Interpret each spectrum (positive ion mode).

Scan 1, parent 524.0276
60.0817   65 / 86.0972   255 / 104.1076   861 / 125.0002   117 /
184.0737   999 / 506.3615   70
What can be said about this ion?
Small ions: 104.1076 C5H14NO+, 86.0972 C5H12N+, 60.0817 C3H10N+. Possible markers: 104.1076 (choline). Ranked ion formulas (unconfirmed): C18H15NNaO16+ 0.11. Retention time: 5.0 min.

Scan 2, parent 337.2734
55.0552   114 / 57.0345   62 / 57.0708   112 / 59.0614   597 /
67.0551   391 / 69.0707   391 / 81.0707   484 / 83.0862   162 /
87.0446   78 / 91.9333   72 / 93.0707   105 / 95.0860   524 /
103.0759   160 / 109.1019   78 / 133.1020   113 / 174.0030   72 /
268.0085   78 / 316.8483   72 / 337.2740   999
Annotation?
Ion formula C21H37O3+; adduct and structure open. Possibly formed in the source. (p = 0.92). Retention time: 3.2 min.
Peak assignments: 55.0552 = C4H7+; 57.0345 = C3H5O+; 57.0708 = C4H9+; 67.0551 = C5H7+; 69.0707 = C5H9+; 81.0707 = C6H9+; 83.0862 = C6H11+; 87.0446 = C4H7O2+; 93.0707 = C7H9+; 95.0860 = C7H11+; 103.0759 = C5H11O2+; 109.1019 = C8H13+; 133.1020 = C10H13+; 337.2740 = C21H37O3+ (precursor)

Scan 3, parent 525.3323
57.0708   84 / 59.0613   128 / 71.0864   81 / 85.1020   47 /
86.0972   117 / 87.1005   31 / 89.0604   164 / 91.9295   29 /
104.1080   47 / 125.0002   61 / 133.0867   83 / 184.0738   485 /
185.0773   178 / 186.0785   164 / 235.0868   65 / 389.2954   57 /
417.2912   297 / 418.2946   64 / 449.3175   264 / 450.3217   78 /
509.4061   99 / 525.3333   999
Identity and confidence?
Small ions: 104.1080 C5H14NO+, 89.0604 C4H9O2+, 86.0972 C5H12N+, 85.1020 C6H13+, 71.0864 C5H11+, 59.0613 C2H7N2+, 57.0708 C4H9+. Possible markers: 89.0604 (polyethylene glycol unit). Retention time: 3.8 min.

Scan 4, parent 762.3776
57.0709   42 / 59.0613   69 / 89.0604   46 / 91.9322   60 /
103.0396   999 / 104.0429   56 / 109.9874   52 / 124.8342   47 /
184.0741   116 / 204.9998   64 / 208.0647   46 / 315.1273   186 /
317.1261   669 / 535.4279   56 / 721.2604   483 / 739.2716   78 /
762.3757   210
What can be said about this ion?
Small ions: 103.0396 C4H7O3+, 59.0613 C2H7N2+. Retention time: 4.2 min.

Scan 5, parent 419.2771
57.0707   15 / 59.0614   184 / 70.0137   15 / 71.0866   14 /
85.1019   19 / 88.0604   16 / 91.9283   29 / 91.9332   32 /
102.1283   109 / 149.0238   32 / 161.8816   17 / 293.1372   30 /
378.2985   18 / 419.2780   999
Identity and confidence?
Ion formula C23H40NaO5+; adduct and structure open. This ion alone may not settle the call. Retention time: 3.8 min.

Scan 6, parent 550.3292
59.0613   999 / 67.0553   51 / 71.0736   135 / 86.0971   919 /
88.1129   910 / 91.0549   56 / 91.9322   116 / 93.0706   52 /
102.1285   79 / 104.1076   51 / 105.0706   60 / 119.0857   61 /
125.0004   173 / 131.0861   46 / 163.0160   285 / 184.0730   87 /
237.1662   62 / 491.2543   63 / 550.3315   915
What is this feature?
Tentative composition C30H49NO6P+. (p = 0.57). Retention time: 2.9 min.
Peak assignments: 67.0553 = C5H7+; 86.0971 = C5H12N+; 88.1129 = C5H14N+; 91.0549 = C7H7+; 93.0706 = C7H9+; 102.1285 = C6H16N+; 104.1076 = C5H14NO+; 105.0706 = C8H9+; 119.0857 = C9H11+; 125.0004 = C2H6O4P+; 131.0861 = C10H11+; 163.0160 = C5H8O4P+; 237.1662 = C18H21+; 491.2543 = C27H40O6P+ (C3H9N lost); 550.3315 = C30H49NO6P+ (precursor)

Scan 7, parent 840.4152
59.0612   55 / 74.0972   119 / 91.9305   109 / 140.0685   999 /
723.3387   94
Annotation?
Small ions: 74.0972 C4H12N+, 59.0612 C2H7N2+. Retention time: 4.7 min.

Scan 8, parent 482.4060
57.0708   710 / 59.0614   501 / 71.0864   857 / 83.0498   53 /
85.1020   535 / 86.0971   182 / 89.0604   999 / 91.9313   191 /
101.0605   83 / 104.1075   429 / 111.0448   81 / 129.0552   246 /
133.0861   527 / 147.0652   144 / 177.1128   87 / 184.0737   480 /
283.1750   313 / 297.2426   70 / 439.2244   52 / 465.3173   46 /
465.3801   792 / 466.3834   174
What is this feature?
Losses from the precursor: NH3 to 465.3801. Small ions: 104.1075 C5H14NO+, 89.0604 C4H9O2+, 86.0971 C5H12N+, 85.1020 C6H13+, 71.0864 C5H11+, 59.0614 C2H7N2+, 57.0708 C4H9+. Possible markers: 104.1075 (choline), 89.0604 (polyethylene glycol unit). Retention time: 3.7 min.

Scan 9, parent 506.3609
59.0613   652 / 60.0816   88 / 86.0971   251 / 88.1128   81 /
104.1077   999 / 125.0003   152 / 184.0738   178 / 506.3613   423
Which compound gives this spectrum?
Probably LPC O-18:2, C26H52NO6P, as [M+H]+. (p = 0.74). Retention time: 3.7 min.
Peak assignments: 60.0816 = C3H10N+; 86.0971 = C5H12N+; 88.1128 = C5H14N+; 104.1077 = C5H14NO+; 125.0003 = C2H6O4P+; 506.3613 = C26H53NO6P+ (precursor)

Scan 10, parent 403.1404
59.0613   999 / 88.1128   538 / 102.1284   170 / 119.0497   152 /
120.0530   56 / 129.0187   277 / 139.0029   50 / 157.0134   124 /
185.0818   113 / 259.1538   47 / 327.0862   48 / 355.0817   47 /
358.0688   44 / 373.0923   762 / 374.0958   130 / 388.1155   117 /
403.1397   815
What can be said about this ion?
Ion formula C21H23O8+; adduct and structure open. Retention time: 1.9 min.

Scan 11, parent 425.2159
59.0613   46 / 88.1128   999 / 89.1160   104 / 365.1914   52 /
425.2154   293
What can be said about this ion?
[2M+Na]+ of C13H15NO; best candidate, uncertain: 6-ethoxy-2,4-dimethylquinoline, CCOc1ccc2nc(C)cc(C)c2c1. This ion alone may not settle the call. (p = 0.56). Retention time: 0.6 min.
Peak assignments: 59.0613 = C2H7N2+; 88.1128 = C5H14N+; 365.1914 = C25H26NaO+ (CH4N2O lost)

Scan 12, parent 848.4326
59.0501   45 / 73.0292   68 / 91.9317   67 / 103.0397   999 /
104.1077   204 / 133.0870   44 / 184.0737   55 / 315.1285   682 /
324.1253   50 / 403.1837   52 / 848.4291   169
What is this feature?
Small ions: 104.1077 C5H14NO+, 103.0397 C4H7O3+, 73.0292 C3H5O2+. Possible markers: 104.1077 (choline). Retention time: 3.9 min.

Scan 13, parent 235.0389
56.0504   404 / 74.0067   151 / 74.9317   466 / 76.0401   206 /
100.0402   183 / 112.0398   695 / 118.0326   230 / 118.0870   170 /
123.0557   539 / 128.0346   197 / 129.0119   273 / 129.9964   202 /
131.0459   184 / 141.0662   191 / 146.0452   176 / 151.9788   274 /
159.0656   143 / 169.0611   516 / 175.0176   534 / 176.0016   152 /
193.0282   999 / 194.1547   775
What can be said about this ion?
Losses from the precursor: C2H2O to 193.0282, C2H4O2 to 175.0176. Small ions: 100.0402 C4H6NO2+, 76.0401 C2H6NO2+, 56.0504 C3H6N+. Retention time: 1.6 min.

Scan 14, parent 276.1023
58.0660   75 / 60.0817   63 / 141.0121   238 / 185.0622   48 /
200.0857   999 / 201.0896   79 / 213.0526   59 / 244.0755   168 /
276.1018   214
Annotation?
Losses from the precursor: CH4O to 244.0755. Small ions: 60.0817 C3H10N+, 58.0660 C3H8N+. Ranked ion formulas (unconfirmed): C10H18N3O4S+ 0.21. Retention time: 1.6 min.

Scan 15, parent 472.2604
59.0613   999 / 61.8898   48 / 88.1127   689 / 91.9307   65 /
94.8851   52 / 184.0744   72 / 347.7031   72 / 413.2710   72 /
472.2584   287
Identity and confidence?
Small ions: 88.1127 C5H14N+, 59.0613 C2H7N2+. Ranked ion formulas (unconfirmed): C29H34N3O3+ 0.13. Retention time: 4.6 min.

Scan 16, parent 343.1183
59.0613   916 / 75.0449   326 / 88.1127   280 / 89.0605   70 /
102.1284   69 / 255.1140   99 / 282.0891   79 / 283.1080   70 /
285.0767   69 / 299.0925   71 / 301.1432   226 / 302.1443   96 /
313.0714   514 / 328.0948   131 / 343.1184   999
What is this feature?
Ion formula C19H19O6+; adduct and structure open. Retention time: 2.0 min.

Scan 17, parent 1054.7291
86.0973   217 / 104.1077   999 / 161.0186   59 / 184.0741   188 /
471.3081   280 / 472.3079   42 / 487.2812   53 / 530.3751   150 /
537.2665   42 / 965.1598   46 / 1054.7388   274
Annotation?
Small ions: 104.1077 C5H14NO+, 86.0973 C5H12N+. Possible markers: 104.1077 (choline). Retention time: 4.9 min.

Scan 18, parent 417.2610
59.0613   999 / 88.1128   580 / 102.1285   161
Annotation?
Small ions: 102.1285 C6H16N+, 88.1128 C5H14N+, 59.0613 C2H7N2+. Ranked ion formulas (unconfirmed): C20H37N2O7+ 0.11. Retention time: 1.9 min.

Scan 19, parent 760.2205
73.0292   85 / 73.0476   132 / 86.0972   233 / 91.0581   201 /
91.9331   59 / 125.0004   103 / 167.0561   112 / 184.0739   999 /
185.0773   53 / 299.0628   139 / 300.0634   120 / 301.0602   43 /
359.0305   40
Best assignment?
Small ions: 86.0972 C5H12N+, 73.0292 C3H5O2+. Retention time: 1.1 min.

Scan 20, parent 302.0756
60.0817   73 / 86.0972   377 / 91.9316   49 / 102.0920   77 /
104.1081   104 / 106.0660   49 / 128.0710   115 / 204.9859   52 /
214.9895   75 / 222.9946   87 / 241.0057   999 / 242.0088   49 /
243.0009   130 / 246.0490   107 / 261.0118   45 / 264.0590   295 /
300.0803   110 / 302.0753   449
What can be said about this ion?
Small ions: 86.0972 C5H12N+, 60.0817 C3H10N+. Possible markers: 86.0972 (leucine or isoleucine immonium). Retention time: 1.6 min.

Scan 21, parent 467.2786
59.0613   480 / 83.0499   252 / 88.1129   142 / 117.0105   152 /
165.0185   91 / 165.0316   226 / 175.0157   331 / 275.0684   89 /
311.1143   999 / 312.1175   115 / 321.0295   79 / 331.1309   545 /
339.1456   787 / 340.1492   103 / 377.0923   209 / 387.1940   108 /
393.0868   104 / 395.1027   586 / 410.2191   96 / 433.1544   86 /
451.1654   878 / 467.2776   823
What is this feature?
Small ions: 88.1129 C5H14N+, 59.0613 C2H7N2+. Retention time: 1.8 min.

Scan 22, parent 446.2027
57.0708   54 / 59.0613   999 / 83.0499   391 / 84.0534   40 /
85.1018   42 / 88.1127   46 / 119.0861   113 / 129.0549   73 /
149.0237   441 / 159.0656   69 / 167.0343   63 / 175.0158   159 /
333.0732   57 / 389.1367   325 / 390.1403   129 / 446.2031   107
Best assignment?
Small ions: 59.0613 C2H7N2+, 57.0708 C4H9+. Retention time: 2.4 min.

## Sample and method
Source: Homo sapiens
Mass spectrometer: Q-Exactive
Preparation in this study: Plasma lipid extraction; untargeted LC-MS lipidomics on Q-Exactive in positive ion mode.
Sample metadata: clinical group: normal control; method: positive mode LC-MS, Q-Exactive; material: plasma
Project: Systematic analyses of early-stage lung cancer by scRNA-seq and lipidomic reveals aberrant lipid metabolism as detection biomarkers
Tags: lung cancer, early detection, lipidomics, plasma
